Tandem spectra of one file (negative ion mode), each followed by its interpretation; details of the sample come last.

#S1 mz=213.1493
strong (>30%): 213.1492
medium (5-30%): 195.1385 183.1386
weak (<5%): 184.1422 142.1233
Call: Likely formula C12H22O3 ([M-H]-, ion C12H21O3-).
Fragment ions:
  183.1386 C11H19O2-
  195.1385 C12H19O2-
  213.1492 C12H21O3- precursor

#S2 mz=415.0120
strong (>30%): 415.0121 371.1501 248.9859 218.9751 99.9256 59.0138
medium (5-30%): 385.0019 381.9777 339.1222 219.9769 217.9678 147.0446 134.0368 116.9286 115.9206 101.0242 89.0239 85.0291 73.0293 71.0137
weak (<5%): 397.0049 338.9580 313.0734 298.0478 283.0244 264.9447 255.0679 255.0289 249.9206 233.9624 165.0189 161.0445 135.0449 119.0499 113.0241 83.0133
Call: Losses from the precursor: CH2O to 385.0019. Fragments with one fitting formula: 101.0242 C4H5O3-, 89.0239 C3H5O3-, 85.0291 C4H5O2-, 73.0293 C3H5O2-, 71.0137 C3H3O2-, 59.0138 C2H3O2-. No confident formula. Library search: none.

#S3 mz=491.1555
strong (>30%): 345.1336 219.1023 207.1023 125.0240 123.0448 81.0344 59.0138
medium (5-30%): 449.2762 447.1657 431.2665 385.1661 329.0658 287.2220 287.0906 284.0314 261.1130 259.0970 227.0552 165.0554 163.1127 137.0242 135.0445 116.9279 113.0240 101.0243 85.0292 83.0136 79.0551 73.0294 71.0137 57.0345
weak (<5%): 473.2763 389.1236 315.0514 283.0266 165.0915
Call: Ion formula probably C24H27O11-.
Fragment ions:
  57.0345 C3H5O-
  59.0138 C2H3O2-
  71.0137 C3H3O2-
  73.0294 C3H5O2-
  79.0551 C6H7-
  81.0344 C5H5O-
  83.0136 C4H3O2-
  85.0292 C4H5O2-
  101.0243 C4H5O3-
  113.0240 C5H5O3-
  123.0448 C7H7O2-
  125.0240 C6H5O3-
  135.0445 C8H7O2-
  137.0242 C7H5O3-
  163.1127 C11H15O-
  165.0554 C9H9O3-
  165.0915 C10H13O2-
  207.1023 C12H15O3-
  219.1023 C13H15O3-
  227.0552 C10H11O6-
  259.0970 C15H15O4-
  261.1130 C15H17O4-
  315.0514 C16H11O7-
  329.0658 C17H13O7-
  345.1336 C19H21O6-
  389.1236 C20H21O8-
  447.1657 C23H27O9-

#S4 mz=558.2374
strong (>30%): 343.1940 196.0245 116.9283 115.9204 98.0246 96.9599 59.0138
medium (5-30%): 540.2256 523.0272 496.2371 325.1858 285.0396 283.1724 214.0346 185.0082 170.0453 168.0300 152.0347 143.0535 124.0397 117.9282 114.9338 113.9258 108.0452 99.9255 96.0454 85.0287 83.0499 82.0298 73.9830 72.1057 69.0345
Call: Fragments with one fitting formula: 170.0453 C7H8NO4-, 152.0347 C7H6NO3-, 108.0452 C6H6NO-, 98.0246 C4H4NO2-, 96.0454 C5H6NO-, 83.0499 C5H7O-, 82.0298 C4H4NO-, 69.0345 C4H5O-, 59.0138 C2H3O2-. Formula candidates: C26H40NO10S- (75% of fragment height). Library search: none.

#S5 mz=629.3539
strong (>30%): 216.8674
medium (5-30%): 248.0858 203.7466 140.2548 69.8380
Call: Ion formula probably C32H53O12-. Another ion of the same compound would help confirm this. Much of the strong signal is not assigned to this ion.

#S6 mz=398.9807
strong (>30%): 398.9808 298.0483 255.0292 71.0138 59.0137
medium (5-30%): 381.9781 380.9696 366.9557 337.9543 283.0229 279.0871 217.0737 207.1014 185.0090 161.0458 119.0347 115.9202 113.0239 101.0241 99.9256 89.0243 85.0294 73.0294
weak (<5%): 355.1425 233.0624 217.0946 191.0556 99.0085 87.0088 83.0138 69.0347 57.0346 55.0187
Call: Losses from the precursor: H2O to 380.9696. Fragments with one fitting formula: 119.0347 C4H7O4-, 113.0239 C5H5O3-, 101.0241 C4H5O3-, 99.0085 C4H3O3-, 89.0243 C3H5O3-, 87.0088 C3H3O3-, 85.0294 C4H5O2-, 83.0138 C4H3O2-, 73.0294 C3H5O2-, 71.0138 C3H3O2-, 69.0347 C4H5O-, 59.0137 C2H3O2-, 57.0346 C3H5O-, 55.0187 C3H3O-. Often a marker: 113.0239 (hexuronic acid or hexose fragment), 89.0243 (lactate); isomers are possible. No confident formula. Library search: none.

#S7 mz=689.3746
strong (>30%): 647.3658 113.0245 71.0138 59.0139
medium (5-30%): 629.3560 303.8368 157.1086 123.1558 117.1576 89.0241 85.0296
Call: Ion formula probably C34H57O14-.
Fragment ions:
  59.0139 C2H3O2-
  71.0138 C3H3O2-
  85.0296 C4H5O2-
  89.0241 C3H5O3-
  113.0245 C5H5O3-

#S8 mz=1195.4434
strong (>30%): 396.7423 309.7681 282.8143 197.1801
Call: Ion formula probably C56H75O28-. Much of the strong signal is not assigned to this ion.
